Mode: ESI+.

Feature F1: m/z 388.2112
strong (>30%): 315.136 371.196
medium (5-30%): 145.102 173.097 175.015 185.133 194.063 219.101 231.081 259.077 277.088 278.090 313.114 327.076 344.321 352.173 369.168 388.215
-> Fragments with one fitting formula: 145.102 C11H13+. RT = 61 s

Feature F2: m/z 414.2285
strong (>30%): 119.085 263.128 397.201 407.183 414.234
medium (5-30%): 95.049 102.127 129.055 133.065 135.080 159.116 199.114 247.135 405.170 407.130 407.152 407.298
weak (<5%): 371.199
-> Ranked ion formulas (unconfirmed): C24H32NO5+ 0.65. If C24H32NO5+: peaks explained: 397.201 C24H29O5+, 263.128 C15H19O4+, 159.116 C12H15+, 135.080 C9H11O+, 133.065 C9H9O+, 129.055 C6H9O3+, 119.085 C9H11+, 95.049 C6H7O+. Losses from the precursor: NH3 to 397.201. RT = 61 s

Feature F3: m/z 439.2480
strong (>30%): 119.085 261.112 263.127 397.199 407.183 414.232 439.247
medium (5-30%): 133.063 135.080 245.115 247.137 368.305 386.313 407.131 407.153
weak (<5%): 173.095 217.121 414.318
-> Ranked ion formulas (unconfirmed): C25H36NaO5+ 0.09. Fragments with one fitting formula: 119.085 C9H11+. RT = 61 s

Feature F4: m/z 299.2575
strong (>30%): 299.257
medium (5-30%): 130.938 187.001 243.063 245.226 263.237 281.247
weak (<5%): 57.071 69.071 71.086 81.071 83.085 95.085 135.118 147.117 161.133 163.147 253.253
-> C18H35O3+; most likely C18H34O3 as [M+H]+. No structure assigned. RT = 63 s.
Peaks: 299.257: C18H35O3+ precursor | 281.247: C18H33O2+ (loss of H2O) | 263.237: C18H31O+ (loss of 2 H2O) | 253.253: C17H33O+ (loss of CH2O2) | 245.226: C18H29+ (loss of 3 H2O) | 163.147: C12H19+ | 161.133: C12H17+ | 147.117: C11H15+ | 135.118: C10H15+ | 95.085: C7H11+ | 83.085: C6H11+ | 81.071: C6H9+ | 71.086: C5H11+
Structure candidates for C18H34O3 [M+H]+, most likely first: 10-Oxooctadecanoic acid, CCCCCCCCC(=O)CCCCCCCCC(=O)O 16% | FA 18:1+1O, CCCCCCCCC1OC1CCCCCCCC(=O)O 7% | 9-Oxooctadecanoic acid, CCCCCCCCCC(=O)CCCCCCCC(=O)O 4% | 8-oxo-octadecanoic acid, CCCCCCCCCCC(=O)CCCCCCC(=O)O 4% | other 69%

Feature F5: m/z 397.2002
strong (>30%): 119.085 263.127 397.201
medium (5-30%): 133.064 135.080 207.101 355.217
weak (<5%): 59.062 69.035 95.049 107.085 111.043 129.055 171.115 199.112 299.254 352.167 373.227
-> Composition C24H29O5+; not identified further. RT = 64 s.
Peaks: 397.201: C24H29O5+ precursor | 263.127: C15H19O4+ | 207.101: C12H15O3+ | 199.112: C14H15O+ | 135.080: C9H11O+ | 133.064: C9H9O+ | 129.055: C6H9O3+ | 119.085: C9H11+
Structure candidates for C24H30O6 [M+H-H2O]+, most likely first: Dimethyldibenzylidene sorbitol, Cc1ccc(C2OC3COC(c4ccc(C)c(C)c4)OC3C(C(O)CO)O2)cc1C 21% | Cc1ccc(C)c(C2OC3COC(c4cc(C)ccc4C)OC3C(C(O)CO)O2)c1 4% | other 75%

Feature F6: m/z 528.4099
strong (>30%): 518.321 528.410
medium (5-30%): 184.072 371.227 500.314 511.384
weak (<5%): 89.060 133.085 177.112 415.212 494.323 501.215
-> Tentative composition C26H58NO9+. Much of the strong signal is not assigned to this ion. RT = 66 s

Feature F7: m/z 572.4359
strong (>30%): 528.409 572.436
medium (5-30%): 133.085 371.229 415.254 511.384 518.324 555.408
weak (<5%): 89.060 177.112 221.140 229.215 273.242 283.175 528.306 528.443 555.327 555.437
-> C28H62NO10+; most likely C28H58O10 as [M+NH4]+. No structure assigned. RT = 67 s

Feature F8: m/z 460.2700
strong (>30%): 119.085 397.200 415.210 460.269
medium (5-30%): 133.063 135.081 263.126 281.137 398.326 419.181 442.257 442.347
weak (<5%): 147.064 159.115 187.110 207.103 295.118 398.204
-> Losses from the precursor: C2H7N to 415.210. Fragments with one fitting formula: 119.085 C9H11+. RT = 68 s

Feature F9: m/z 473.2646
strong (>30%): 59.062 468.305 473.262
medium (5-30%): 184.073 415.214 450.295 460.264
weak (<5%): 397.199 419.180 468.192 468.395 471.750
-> Tentative composition C22H43NaO7P+. Another ion of the same compound would help confirm this. RT = 69 s

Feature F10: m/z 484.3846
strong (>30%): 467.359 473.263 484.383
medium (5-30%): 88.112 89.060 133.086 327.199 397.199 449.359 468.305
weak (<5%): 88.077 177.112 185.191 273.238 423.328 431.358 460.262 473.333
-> Tentative composition C24H54NO8+. A better scan would help confirm this. RT = 69 s.
Peaks: 484.383: C24H54NO8+ precursor | 467.359: C24H51O8+ (loss of NH3) | 327.199: C14H31O8+ | 185.191: C12H25O+ | 177.112: C8H17O4+ | 133.086: C6H13O3+ | 89.060: C4H9O2+

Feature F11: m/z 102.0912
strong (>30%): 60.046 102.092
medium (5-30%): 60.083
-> Tentative composition C5H12NO+. RT = 70 s

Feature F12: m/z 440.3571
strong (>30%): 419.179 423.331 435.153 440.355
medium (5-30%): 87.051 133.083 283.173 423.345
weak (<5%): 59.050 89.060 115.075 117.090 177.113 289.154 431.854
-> Tentative composition C22H50NO7+. The call may need more than this one scan. Much of the strong signal is not assigned to this ion. RT = 72 s

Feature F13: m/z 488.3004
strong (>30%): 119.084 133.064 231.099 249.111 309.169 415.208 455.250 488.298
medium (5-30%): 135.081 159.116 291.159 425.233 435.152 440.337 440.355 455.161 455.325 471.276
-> Tentative composition C28H42NO6+. RT = 72 s.
Peaks: 488.298: C28H42NO6+ precursor | 471.276: C28H39O6+ (loss of NH3) | 425.233: C26H33O5+ (loss of C2H9NO) | 309.169: C17H25O5+ | 291.159: C17H23O4+ | 249.111: C14H17O4+ | 159.116: C12H15+ | 135.081: C9H11O+ | 133.064: C9H9O+ | 119.084: C9H11+

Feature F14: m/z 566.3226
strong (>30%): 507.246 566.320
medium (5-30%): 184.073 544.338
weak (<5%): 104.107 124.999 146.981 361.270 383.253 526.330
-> Probably LPC 20:4, C28H50NO7P, as [M+Na]+. RT = 72 s.
Peaks: 566.320: C28H50NNaO7P+ precursor | 507.246: C25H41NaO7P+ (loss of C3H9N) | 361.270: C21H38NaO3+ | 104.107: C5H14NO+

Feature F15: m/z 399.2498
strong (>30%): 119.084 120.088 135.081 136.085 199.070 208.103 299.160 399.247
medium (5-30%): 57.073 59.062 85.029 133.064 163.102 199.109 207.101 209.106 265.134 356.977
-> Tentative composition C23H36NaO4+. RT = 73 s

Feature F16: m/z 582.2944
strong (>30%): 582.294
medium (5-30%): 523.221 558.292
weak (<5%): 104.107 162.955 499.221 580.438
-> Losses from the precursor: C3H9N to 523.221. Fragments with one fitting formula: 104.107 C5H14NO+. RT = 74 s

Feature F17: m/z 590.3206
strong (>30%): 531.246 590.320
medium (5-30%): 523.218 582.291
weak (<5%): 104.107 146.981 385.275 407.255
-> Tentatively the lipid LPC 22:6 (C30H50NO7P, [M+Na]+). RT = 74 s.
Peaks: 590.320: C30H50NNaO7P+ precursor | 531.246: C27H41NaO7P+ (loss of C3H9N) | 146.981: C2H5NaO4P+ | 104.107: C5H14NO+

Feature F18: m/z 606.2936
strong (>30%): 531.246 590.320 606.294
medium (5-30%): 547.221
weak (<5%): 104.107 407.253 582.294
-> Tentative composition C30H50KNO7P+. Another ion of the same compound would help confirm this. RT = 74 s

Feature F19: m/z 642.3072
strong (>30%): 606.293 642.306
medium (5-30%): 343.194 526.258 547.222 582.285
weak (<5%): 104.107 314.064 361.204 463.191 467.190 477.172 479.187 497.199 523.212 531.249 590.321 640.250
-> Losses from the precursor: C2H4O2 to 582.285. Fragments with one fitting formula: 104.107 C5H14NO+. RT = 75 s

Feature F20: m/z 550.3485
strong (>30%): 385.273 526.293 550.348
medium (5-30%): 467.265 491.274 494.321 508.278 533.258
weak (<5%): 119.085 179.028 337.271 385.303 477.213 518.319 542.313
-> Tentative composition C27H53NO8P+. A better scan would help confirm this. Much of the strong signal is not assigned to this ion. RT = 76 s

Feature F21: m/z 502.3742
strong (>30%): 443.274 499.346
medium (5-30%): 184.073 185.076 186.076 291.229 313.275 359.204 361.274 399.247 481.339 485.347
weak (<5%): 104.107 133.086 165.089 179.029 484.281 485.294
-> Tentative composition C27H52NO7+. A better scan would help confirm this. RT = 94 s

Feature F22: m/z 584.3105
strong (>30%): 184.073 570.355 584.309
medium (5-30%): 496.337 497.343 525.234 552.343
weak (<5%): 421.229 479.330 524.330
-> Tentative composition C28H52KNO7P+. Another ion of the same compound would help confirm this. Much of the strong signal is not assigned to this ion. RT = 95 s

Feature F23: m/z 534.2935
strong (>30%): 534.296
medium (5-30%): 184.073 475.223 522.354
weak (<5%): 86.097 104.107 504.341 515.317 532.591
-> Losses from the precursor: C3H9N to 475.223. Fragments with one fitting formula: 104.107 C5H14NO+. Commonly read as 104.107 (choline), though other structures fit. RT = 96 s

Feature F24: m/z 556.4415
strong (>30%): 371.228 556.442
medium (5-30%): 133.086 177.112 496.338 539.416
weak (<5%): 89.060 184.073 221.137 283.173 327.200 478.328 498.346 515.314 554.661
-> [M+NH4]+ of C28H58O9; a weak lead is Octaethylene glycol monododecyl ether, CCCCCCCCCCCCOCCOCCOCCOCCOCCOCCOCCOCCO or something close to it. Likely class: Organooxygen compounds. RT = 97 s.
Peaks: 556.442: C28H62NO9+ precursor | 539.416: C28H59O9+ (loss of NH3) | 371.228: C16H35O9+ | 177.112: C8H17O4+ | 133.086: C6H13O3+ | 89.060: C4H9O2+
Structure candidates for C28H58O9 [M+NH4]+, most likely first: Octaethylene glycol monododecyl ether, CCCCCCCCCCCCOCCOCCOCCOCCOCCOCCOCCOCCO 59% | other 41%

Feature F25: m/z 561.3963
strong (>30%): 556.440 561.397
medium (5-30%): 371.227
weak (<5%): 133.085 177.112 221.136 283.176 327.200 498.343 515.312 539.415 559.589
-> Tentative composition C28H58NaO9+. RT = 97 s

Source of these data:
Organism or sample type: Mus musculus
Preparation in this study: Plasma from 10-month-old offspring analysed by untargeted QTOF LC-MS; pooled plasma, experiment pool and lipid standard runs included.
Sample metadata: treatment: maternal control diet, no BPA; material: plasma; time: 10 months
Title: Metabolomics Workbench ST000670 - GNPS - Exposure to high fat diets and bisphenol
